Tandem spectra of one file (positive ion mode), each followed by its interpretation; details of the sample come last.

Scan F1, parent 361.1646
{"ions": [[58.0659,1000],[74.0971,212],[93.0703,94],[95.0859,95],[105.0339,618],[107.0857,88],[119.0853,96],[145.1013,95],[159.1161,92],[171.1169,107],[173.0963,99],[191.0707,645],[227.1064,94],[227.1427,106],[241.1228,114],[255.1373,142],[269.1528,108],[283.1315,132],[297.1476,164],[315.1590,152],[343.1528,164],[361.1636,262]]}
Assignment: Ion formula C20H25O6+; adduct and structure open. Eluted at 6.4 min.

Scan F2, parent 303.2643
{"ions": [[57.0705,80,"C4H9+"],[74.0970,1000,"C4H12N+"],[119.0856,68,"C9H11+"],[145.1007,76,"C11H13+"],[157.1008,115,"C12H13+"],[159.0801,90],[159.1165,72,"C12H15+"],[169.1007,86],[170.1546,165,"C10H20NO+"],[171.1163,113],[183.1159,76],[187.1110,94],[187.1478,71],[197.1322,106],[198.1487,327],[201.1271,80],[215.1429,88],[218.0610,190],[229.1216,79],[230.1747,86,"C12H24NO3+"],[243.1383,82],[257.1531,169]]}
Assignment: Best ion formula, uncertain: C16H35N2O3+. This ion alone may not settle the call. Estimated probability 0.85. Eluted at 6.4 min.

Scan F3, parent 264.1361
{"ions": [[69.0705,217,"C5H9+"],[83.0494,30],[85.0654,33],[105.0469,88,"C5H10Cl+"],[111.0443,131,"C6H7O2+"],[115.0756,55,"C6H11O2+"],[122.0733,225,"C5H13ClN+"],[129.0545,32],[186.1042,33],[204.1150,1000,"C10H19ClNO+"],[218.1366,24],[232.1099,682,"C11H19ClNO2+"]]}
Assignment: Best ion formula, uncertain: C12H23ClNO3+. Estimated probability 0.60. Eluted at 6.3 min.

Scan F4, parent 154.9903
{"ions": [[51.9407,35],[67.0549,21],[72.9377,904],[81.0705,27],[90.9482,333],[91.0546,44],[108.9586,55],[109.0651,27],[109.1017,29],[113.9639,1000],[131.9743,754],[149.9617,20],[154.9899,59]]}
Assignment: Likely inorganic or metal-containing ion. Estimated probability 0.80. Eluted at 6.4 min.

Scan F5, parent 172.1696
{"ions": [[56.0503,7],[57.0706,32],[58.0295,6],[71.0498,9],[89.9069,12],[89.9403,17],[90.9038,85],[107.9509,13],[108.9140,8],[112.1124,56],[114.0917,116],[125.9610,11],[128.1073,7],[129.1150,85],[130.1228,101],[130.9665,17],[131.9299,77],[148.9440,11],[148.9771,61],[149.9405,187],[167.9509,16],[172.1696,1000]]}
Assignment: Ion C10H22NO+, likely [M+H]+ of C10H21NO; structure open. Eluted at 6.3 min.

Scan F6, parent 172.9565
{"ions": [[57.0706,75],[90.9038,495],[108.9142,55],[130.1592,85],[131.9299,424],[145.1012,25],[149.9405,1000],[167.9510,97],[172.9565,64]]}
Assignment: Likely inorganic or metal-containing ion. Estimated probability 0.80. Eluted at 6.4 min.

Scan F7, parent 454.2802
{"ions": [[57.0706,115,"C4H9+"],[74.0971,1000,"C4H12N+"],[303.3187,20]]}
Assignment: Best ion formula, uncertain: C24H40NO7+. This ion alone may not settle the call. Estimated probability 0.70. Eluted at 6.3 min.

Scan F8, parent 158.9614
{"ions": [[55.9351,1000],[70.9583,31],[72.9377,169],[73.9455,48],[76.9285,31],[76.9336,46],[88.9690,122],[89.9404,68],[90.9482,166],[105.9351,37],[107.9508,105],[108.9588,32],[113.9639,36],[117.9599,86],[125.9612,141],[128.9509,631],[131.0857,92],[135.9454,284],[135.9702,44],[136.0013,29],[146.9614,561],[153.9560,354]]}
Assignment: Likely inorganic or metal-containing ion. Estimated probability 0.80. Eluted at 6.3 min.

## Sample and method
Source given for the study: environmental samples
Mass spectrometer: Q Exactive
Study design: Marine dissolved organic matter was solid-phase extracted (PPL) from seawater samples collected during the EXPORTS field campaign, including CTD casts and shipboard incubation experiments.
Method: LC-MS/MS positive mode, Q Exactive
Material: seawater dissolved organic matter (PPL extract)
Setting: shipboard incubation experiment
Study: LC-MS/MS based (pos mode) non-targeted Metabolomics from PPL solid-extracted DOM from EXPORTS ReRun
